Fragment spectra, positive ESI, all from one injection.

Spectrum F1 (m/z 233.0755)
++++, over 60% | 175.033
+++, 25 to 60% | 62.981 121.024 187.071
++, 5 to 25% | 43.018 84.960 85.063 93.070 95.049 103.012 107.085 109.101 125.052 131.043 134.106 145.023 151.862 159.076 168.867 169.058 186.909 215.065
Neutral losses: H2O to 215.065, CH2O2 to 187.071, CH2O2 + H2O to 169.058. Small ions: 159.076 C6H11N2O3+, 107.085 C8H11+, 95.049 C6H7O+, 93.070 C7H9+, 43.018 C2H3O+. Retention time: 13.9 min.

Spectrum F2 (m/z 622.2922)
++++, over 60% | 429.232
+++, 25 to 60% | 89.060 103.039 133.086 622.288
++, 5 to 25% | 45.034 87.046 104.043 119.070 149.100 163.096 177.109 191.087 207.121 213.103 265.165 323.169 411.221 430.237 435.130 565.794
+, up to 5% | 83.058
C24H48NO17+; most likely C24H44O17 as [M+NH4]+. No structure assigned. Retention time: 14.0 min.
Chance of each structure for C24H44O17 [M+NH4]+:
- O=C(COCCOCCOCCOCCOCCOCCOCCOCCO)OC1OC(C(=O)O)C(O)C(O)C1O (in silico) 0.17
- something else 0.83
Peaks:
- 45.034 = C2H5O+
- 89.060 = C4H9O2+
- 103.039 = C4H7O3+
- 119.070 = C5H11O3+
- 133.086 = C6H13O3+
- 163.096 = C7H15O4+
- 207.121 = C9H19O5+
- 265.165 = C12H25O6+
- 323.169 = C14H27O8+
- 411.221 = C18H35O10+
- 429.232 = C18H37O11+
- 622.288 = C24H48NO17+ (precursor)

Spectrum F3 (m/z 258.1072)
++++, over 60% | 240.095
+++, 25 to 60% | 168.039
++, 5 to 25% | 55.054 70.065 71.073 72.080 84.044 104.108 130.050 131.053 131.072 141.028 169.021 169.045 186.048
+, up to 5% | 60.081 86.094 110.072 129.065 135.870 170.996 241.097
Neutral losses: H2O to 240.095. Small ions: 130.050 C5H8NO3+, 84.044 C4H6NO+, 72.080 C4H10N+, 70.065 C4H8N+, 55.054 C4H7+. Retention time: 13.4 min.

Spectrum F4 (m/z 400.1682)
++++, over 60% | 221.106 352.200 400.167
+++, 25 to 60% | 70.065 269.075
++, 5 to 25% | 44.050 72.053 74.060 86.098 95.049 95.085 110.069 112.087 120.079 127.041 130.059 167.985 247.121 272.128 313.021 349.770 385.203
[M+H]+ of C21H25N3O3S, probably Quetiapine Sulfoxide, [O-][S+]1c2ccccc2N=C(N2CCN(CCOCCO)CC2)c2ccccc21. Retention time: 15.2 min.
Chance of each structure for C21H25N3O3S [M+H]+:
- Quetiapine Sulfoxide, [O-][S+]1c2ccccc2N=C(N2CCN(CCOCCO)CC2)c2ccccc21 0.82
- [O-][N+]1(CCOCCO)CCN(C2=Nc3ccccc3Sc3ccccc32)CC1 0.03
- something else 0.15
Peaks:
- 44.050 = C2H6N+
- 70.065 = C4H8N+
- 74.060 = C3H8NO+
- 95.049 = C6H7O+
- 95.085 = C7H11+
- 112.087 = C5H10N3+
- 221.106 = C15H13N2+
- 269.075 = C15H13N2OS+
- 272.128 = C16H18NO3+
- 352.200 = C21H26N3O2+ loss of OS
- 400.167 = C21H26N3O3S+ (precursor)

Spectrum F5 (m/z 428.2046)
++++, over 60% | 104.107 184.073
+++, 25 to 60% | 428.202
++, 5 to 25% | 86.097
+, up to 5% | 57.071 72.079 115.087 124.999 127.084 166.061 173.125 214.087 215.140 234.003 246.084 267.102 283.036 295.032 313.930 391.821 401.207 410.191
Small ions: 104.107 C5H14NO+, 86.097 C5H12N+. Possible markers: 104.107 (choline). Retention time: 14.2 min.

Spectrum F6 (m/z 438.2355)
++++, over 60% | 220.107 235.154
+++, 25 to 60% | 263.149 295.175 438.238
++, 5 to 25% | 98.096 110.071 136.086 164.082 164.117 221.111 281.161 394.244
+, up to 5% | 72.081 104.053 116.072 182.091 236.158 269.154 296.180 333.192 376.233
Neutral losses: CO2 to 394.244, C8H13NO5 to 235.154. Small ions: 164.117 C9H14N3+, 136.086 C7H10N3+, 98.096 C6H12N+. Retention time: 15.3 min.

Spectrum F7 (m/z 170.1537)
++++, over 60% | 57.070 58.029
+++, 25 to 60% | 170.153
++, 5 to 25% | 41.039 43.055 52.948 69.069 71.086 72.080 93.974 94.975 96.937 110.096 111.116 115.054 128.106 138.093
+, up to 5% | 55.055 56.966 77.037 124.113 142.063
Tentative composition C10H20NO+. Retention time: 14.6 min.
Peaks:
- 41.039 = C3H5+
- 43.055 = C3H7+
- 55.055 = C4H7+
- 57.070 = C4H9+
- 58.029 = C2H4NO+
- 69.069 = C5H9+
- 71.086 = C5H11+ loss of C5H9NO
- 72.080 = C4H10N+ loss of C6H10O
- 110.096 = C7H12N+ loss of C3H8O
- 111.116 = C8H15+ loss of C2H5NO
- 128.106 = C7H14NO+ loss of C3H6
- 170.153 = C10H20NO+ (precursor)

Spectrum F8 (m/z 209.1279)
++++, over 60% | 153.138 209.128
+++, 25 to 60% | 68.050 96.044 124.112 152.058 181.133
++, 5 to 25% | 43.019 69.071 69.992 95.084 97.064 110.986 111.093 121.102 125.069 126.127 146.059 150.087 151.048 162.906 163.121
Tentative composition C11H17N2O2+. Retention time: 14.2 min.
Peaks:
- 68.050 = C4H6N+
- 69.071 = C5H9+
- 69.992 = C2NO2+
- 96.044 = C5H6NO+
- 97.064 = C6H9O+
- 121.102 = C9H13+ loss of C2H4N2O2
- 124.112 = C8H14N+ loss of C3H3NO2
- 126.127 = C8H16N+ loss of C3HNO2
- 146.059 = C9H8NO+ loss of C2H9NO
- 152.058 = C7H8N2O2+•
- 153.138 = C9H17N2+ loss of C2O2
- 181.133 = C10H17N2O+ loss of CO
- 209.128 = C11H17N2O2+ (precursor)

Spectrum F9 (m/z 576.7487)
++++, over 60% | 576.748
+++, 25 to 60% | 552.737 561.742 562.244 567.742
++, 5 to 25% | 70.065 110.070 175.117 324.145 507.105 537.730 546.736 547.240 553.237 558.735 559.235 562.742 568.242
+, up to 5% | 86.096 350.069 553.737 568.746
Neutral losses: H2O to 558.735, CH2O to 546.736. Small ions: 110.070 C5H8N3+, 86.096 C5H12N+, 70.065 C4H8N+. Possible markers: 110.070 (histidine immonium). Retention time: 14.7 min.

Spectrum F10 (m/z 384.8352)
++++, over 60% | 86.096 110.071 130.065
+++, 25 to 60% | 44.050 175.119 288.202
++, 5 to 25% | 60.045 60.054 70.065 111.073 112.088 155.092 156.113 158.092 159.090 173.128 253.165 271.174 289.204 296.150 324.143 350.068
Small ions: 158.092 C6H12N3O2+, 155.092 C6H11N4O+, 130.065 C9H8N+, 110.071 C5H8N3+, 86.096 C5H12N+, 70.065 C4H8N+, 60.045 C2H6NO+, 44.050 C2H6N+. Possible markers: 130.065 (indole methylene), 110.071 (histidine immonium), 86.096 (leucine or isoleucine immonium). Retention time: 14.7 min.

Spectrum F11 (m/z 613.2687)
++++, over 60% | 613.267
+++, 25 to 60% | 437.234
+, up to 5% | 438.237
C24H46NaO16+; most likely C24H46O16 as [M+Na]+. No structure assigned. This ion alone may not settle the call. Retention time: 14.0 min.
Peaks:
- 437.234 = C18H38NaO10+
- 613.267 = C24H46NaO16+ (precursor)

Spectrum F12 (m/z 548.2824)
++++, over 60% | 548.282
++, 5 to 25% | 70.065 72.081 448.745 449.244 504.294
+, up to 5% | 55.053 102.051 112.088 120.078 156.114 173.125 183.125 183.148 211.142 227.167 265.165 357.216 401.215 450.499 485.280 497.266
Small ions: 72.081 C4H10N+, 70.065 C4H8N+, 55.053 C4H7+. Possible markers: 70.065 (proline immonium). Retention time: 13.8 min.

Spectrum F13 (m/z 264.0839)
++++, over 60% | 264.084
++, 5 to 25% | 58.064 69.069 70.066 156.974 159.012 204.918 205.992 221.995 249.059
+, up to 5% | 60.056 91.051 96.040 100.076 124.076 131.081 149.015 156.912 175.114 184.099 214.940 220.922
Small ions: 131.081 C5H11N2O2+, 124.076 C7H10NO+, 69.069 C5H9+. Retention time: 14.0 min.

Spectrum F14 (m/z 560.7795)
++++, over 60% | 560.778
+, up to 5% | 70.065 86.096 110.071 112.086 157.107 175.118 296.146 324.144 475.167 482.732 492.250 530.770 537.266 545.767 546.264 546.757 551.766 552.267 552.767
Neutral losses: C6H6 to 482.732. Small ions: 157.107 C6H13N4O+, 110.071 C5H8N3+, 86.096 C5H12N+, 70.065 C4H8N+. Possible markers: 110.071 (histidine immonium), 86.096 (leucine or isoleucine immonium), 70.065 (proline immonium). Retention time: 14.7 min.

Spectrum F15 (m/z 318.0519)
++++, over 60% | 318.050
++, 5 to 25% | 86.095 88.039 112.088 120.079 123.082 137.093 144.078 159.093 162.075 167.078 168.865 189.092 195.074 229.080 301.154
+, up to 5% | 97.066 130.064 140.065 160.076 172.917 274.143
Composition C12H13N3NaO4S+; not identified further. This ion alone may not settle the call. Retention time: 14.6 min.

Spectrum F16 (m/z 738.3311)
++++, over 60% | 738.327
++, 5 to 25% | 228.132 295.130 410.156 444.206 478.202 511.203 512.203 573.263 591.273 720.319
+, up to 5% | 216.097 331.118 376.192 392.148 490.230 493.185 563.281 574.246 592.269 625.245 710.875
C32H48N7O13+; most likely C32H47N7O13 as [M+H]+. No structure assigned. Retention time: 13.8 min.
Chance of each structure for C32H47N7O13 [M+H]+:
- CCC(C)C(N)C(=O)NC(CC(N)=O)C(=O)NC(C(=O)NC(CC(=O)O)C(=O)NC(Cc1ccccc1)C(=O)NC(CCC(=O)O)C(=O)O)C(C)O (in silico) 0.08
- CC(C)CC(N)C(=O)NC(CC(N)=O)C(=O)NC(C(=O)NC(CC(=O)O)C(=O)NC(Cc1ccccc1)C(=O)NC(CCC(=O)O)C(=O)O)C(C)O (in silico) 0.04
- something else 0.88
Peaks:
- 216.097 = C8H14N3O4+
- 228.132 = C8H16N6O2+•
- 295.130 = C15H15N6O+
- 490.230 = C23H32N5O7+
- 511.203 = C22H31N4O10+
- 512.203 = C26H30N3O8+
- 591.273 = C26H43N2O13+
- 625.245 = C26H37N6O12+
- 720.319 = C32H46N7O12+ loss of H2O
- 738.327 = C32H48N7O13+ (precursor)

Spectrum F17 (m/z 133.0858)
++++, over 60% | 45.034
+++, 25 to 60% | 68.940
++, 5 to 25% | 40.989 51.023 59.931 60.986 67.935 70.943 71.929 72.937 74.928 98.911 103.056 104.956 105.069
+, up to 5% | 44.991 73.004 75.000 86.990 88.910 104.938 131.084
C6H13O3+; most likely C6H12O3 as [M+H]+. No structure assigned. Retention time: 15.1 min.
Chance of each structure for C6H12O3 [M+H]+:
- Paraldehyde, CC1OC(C)OC(C)O1 0.20
- something else 0.80
Peaks:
- 45.034 = C2H5O+ loss of C4H8O2
- 51.023 = C4H3+ loss of C2H10O3

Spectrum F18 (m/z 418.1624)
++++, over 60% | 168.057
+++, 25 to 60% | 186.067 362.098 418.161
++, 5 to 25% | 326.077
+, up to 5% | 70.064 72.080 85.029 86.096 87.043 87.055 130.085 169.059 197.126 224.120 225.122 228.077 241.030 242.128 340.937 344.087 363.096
Likely CC(NC(C)(C)C)C(OC1OC(C(=O)O)C(O)C(O)C1O)c1cccc(Cl)c1 or a close isomer (C19H28ClNO7, [M+H]+). Likely class: Organooxygen compounds. Retention time: 14.0 min.
Chance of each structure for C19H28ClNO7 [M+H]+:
- CC(NC(C)(C)C)C(OC1OC(C(=O)O)C(O)C(O)C1O)c1cccc(Cl)c1 0.71
- CC(C(O)c1cccc(Cl)c1)N(C1OC(C(=O)O)C(O)C(O)C1O)C(C)(C)C 0.09
- something else 0.20
Peaks:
- 168.057 = C9H11ClN+
- 186.067 = C9H13ClNO+
- 224.120 = C13H19ClN+
- 362.098 = C15H21ClNO7+ loss of C4H8
- 418.161 = C19H29ClNO7+ (precursor)

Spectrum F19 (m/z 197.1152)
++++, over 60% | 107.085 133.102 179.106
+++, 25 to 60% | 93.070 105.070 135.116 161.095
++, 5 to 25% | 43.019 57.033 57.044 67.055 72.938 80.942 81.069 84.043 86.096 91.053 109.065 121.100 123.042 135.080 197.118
Small ions: 135.116 C10H15+, 109.065 C7H9O+, 107.085 C8H11+, 105.070 C8H9+, 91.053 C7H7+, 86.096 C5H12N+, 81.069 C6H9+, 57.033 C3H5O+, 43.019 C2H3O+. Possible markers: 91.053 (benzyl or tropylium). Retention time: 14.1 min.

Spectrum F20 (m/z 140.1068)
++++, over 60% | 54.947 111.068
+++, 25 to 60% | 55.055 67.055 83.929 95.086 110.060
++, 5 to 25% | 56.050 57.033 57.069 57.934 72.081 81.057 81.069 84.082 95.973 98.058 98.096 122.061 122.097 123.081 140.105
C8H14NO+; most likely C8H13NO as [M+H]+. No structure assigned. Retention time: 15.0 min.
Peaks:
- 55.055 = C4H7+ loss of C4H7NO
- 57.033 = C3H5O+ loss of C5H9N
- 57.069 = C4H9+ loss of C4H5NO
- 67.055 = C5H7+ loss of C3H7NO
- 72.081 = C4H10N+ loss of C4H4O
- 81.069 = C6H9+ loss of C2H5NO
- 95.086 = C7H11+ loss of CH3NO
- 98.096 = C6H12N+ loss of C2H2O
- 110.060 = C6H8NO+ loss of C2H6
- 122.097 = C8H12N+ loss of H2O
- 140.105 = C8H14NO+ (precursor)

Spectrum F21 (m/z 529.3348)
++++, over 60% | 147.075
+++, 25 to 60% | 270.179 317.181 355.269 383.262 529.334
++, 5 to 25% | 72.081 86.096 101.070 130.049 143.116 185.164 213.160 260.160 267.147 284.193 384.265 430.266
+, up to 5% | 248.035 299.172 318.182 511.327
C24H45N6O7+; most likely C24H44N6O7 as [M+H]+. No structure assigned. Retention time: 14.3 min.
Peaks:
- 72.081 = C4H10N+
- 86.096 = C5H12N+
- 130.049 = C5H8NO3+
- 147.075 = C5H11N2O3+
- 185.164 = C10H21N2O+
- 213.160 = C11H21N2O2+
- 260.160 = C11H22N3O4+
- 270.179 = C11H22N6O2+•
- 284.193 = C9H26N5O5+
- 317.181 = C13H25N4O5+
- 355.269 = C18H35N4O3+
- 430.266 = C19H36N5O6+ loss of C5H9NO
- 529.334 = C24H45N6O7+ (precursor)

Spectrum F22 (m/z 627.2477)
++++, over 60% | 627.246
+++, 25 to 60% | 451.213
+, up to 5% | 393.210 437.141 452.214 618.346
C24H44NaO17+; most likely C24H44O17 as [M+Na]+. No structure assigned. This ion alone may not settle the call. Retention time: 13.9 min.
Peaks:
- 451.213 = C18H36NaO11+
- 627.246 = C24H44NaO17+ (precursor)

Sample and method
Organism: Homo sapiens
Mass spectrometer: 6545 Q-TOF LC/MS
Data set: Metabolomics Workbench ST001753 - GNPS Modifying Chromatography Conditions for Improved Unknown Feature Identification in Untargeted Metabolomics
